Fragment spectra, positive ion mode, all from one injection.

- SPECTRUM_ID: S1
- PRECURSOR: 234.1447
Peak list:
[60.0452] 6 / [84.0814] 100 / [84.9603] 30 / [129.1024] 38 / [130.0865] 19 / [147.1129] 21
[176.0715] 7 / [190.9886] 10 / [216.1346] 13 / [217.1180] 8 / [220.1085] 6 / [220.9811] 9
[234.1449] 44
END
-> [M+H]+ of C9H19N3O4; probably Seryl-lysine, NCCCCC(NC(=O)C(N)CO)C(=O)O or a near isomer. It comes off at 1.6 min.
Possible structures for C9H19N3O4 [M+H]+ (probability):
Seryl-lysine, NCCCCC(NC(=O)C(N)CO)C(=O)O 0.76
not listed 0.24
Peaks:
234.1449 precursor
217.1180 C9H17N2O4+ loss of NH3
216.1346 C9H18N3O3+ loss of H2O
147.1129 C6H15N2O2+ loss of C3H5NO2
130.0865 C6H12NO2+
129.1024 C6H13N2O+
84.0814 C5H10N+
60.0452 C2H6NO+

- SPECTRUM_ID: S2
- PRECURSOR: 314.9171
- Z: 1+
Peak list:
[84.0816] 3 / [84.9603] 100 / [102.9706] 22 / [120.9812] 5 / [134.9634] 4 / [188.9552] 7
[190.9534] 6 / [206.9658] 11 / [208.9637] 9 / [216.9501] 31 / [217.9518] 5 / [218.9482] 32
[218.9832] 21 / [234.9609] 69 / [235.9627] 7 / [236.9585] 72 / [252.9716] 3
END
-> Likely inorganic or metal-containing ion. It comes off at 1.6 min.

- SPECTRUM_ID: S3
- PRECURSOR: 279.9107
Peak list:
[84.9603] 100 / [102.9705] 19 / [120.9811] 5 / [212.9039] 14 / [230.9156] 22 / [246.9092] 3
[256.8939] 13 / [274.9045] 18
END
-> Likely inorganic or metal-containing ion. It comes off at 1.6 min.

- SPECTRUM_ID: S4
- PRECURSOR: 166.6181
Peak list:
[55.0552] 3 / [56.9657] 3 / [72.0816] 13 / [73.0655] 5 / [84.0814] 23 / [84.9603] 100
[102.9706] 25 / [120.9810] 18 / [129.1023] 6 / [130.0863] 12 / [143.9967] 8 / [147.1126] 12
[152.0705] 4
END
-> No confident match or formula. It comes off at 1.6 min.

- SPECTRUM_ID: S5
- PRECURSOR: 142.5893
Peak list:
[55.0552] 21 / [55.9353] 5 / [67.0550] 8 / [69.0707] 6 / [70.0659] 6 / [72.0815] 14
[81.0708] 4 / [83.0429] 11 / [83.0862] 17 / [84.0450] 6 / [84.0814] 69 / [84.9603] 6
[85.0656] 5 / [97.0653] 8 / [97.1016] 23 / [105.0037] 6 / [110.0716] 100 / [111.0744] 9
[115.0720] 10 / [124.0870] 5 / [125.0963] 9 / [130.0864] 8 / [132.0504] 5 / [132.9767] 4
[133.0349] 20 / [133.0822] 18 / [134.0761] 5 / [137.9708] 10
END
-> No annotation. It comes off at 1.6 min.

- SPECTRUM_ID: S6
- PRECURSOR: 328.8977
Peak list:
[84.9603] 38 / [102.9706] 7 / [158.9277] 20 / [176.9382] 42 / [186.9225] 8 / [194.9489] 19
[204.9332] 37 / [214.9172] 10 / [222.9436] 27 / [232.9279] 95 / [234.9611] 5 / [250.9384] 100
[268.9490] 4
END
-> Likely inorganic or metal-containing ion. It comes off at 1.6 min.

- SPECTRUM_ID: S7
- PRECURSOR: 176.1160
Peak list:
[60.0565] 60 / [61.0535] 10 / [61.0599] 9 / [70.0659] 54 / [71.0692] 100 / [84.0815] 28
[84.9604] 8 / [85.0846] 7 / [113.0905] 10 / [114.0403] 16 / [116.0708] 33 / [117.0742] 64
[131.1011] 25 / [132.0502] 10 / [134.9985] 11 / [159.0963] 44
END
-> Low-mass fragments fit 116.0708 C5H10NO2+, 84.0815 C5H10N+. Often a marker: 84.0815 (lysine or pipecolate immonium); isomers are possible. It comes off at 1.7 min.

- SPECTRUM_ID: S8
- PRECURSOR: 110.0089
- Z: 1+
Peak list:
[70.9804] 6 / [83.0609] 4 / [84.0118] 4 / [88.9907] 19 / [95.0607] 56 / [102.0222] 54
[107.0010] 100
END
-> Likely magnesium adduct ion: MgC3H4NO2+. A better scan would help confirm this. It comes off at 1.6 min.

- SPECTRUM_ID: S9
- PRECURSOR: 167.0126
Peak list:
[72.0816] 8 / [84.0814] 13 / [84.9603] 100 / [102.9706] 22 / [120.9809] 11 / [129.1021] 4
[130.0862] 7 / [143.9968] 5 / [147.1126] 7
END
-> No confident match or formula. It comes off at 1.6 min.

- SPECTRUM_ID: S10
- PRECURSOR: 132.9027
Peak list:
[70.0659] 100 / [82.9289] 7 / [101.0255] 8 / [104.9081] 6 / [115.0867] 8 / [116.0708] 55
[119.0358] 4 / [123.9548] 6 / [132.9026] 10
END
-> Unassigned. It comes off at 1.6 min.

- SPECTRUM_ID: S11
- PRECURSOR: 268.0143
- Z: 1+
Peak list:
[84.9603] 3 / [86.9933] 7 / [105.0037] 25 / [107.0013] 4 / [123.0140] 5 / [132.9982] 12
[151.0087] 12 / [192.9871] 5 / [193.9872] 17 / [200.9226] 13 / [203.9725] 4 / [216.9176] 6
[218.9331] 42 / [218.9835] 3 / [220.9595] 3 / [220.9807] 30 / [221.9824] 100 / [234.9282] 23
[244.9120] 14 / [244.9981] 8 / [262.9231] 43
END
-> Likely inorganic or metal-containing ion. It comes off at 1.6 min.

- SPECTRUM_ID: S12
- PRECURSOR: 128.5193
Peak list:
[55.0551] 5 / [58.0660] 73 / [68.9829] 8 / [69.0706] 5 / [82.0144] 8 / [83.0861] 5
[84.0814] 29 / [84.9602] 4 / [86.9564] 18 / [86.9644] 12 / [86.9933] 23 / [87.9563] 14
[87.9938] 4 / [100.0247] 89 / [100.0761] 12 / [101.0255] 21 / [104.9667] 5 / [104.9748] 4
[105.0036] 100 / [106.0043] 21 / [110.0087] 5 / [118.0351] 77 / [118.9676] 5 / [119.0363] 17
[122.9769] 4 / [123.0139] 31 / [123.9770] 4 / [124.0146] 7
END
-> Unknown. It comes off at 1.6 min.

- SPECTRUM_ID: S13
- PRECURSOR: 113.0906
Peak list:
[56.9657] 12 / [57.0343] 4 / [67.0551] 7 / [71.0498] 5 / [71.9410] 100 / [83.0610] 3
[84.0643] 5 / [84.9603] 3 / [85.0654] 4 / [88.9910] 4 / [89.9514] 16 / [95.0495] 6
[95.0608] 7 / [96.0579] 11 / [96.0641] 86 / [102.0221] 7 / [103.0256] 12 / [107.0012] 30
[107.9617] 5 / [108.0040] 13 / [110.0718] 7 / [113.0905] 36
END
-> Mass differences fit NH3 to 96.0641. It comes off at 1.6 min.

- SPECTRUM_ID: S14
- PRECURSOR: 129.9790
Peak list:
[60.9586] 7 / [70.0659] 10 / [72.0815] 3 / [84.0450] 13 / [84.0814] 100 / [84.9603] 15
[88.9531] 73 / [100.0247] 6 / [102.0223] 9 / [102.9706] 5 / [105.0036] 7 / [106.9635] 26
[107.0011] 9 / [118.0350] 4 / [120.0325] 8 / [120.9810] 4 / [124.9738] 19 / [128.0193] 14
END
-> Unknown. It comes off at 1.6 min.

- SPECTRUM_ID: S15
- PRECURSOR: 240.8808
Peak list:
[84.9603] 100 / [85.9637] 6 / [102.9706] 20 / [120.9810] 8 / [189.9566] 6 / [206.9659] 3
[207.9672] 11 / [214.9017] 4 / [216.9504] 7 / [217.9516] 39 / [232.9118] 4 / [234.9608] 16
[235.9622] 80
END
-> Likely inorganic or metal-containing ion. It comes off at 1.6 min.

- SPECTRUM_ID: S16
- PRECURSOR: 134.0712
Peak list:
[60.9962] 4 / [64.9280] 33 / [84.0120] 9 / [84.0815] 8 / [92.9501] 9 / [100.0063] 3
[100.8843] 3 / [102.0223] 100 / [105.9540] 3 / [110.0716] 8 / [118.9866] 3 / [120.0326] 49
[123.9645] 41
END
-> Composition C7H8N3+; not identified further. A better scan would help confirm this. Some main peaks are unassigned, so the spectrum may be mixed. It comes off at 1.5 min.

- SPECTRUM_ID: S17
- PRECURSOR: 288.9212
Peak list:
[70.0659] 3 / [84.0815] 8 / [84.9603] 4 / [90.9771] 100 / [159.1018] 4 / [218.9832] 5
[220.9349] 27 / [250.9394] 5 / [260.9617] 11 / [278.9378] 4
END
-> Likely inorganic or metal-containing ion. It comes off at 1.6 min.

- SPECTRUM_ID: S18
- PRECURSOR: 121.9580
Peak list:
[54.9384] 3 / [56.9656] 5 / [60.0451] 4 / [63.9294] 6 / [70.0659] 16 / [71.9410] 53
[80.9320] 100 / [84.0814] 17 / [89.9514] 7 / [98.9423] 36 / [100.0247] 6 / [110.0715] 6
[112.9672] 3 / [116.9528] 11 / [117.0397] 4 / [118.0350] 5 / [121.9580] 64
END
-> Likely inorganic or metal-containing ion. It comes off at 1.6 min.

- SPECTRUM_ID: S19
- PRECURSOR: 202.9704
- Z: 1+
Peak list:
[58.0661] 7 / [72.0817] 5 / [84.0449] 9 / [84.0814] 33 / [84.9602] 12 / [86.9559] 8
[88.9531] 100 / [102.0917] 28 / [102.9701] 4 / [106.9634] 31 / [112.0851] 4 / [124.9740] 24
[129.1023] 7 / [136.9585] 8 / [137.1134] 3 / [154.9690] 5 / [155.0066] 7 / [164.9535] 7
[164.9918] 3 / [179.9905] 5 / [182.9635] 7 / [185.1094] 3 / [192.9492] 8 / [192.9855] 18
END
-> Not annotated. It comes off at 1.6 min.

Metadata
Acquired on: Q Exactive
Material: sewage sludge
Method: iterative inclusion list acquisition
Project: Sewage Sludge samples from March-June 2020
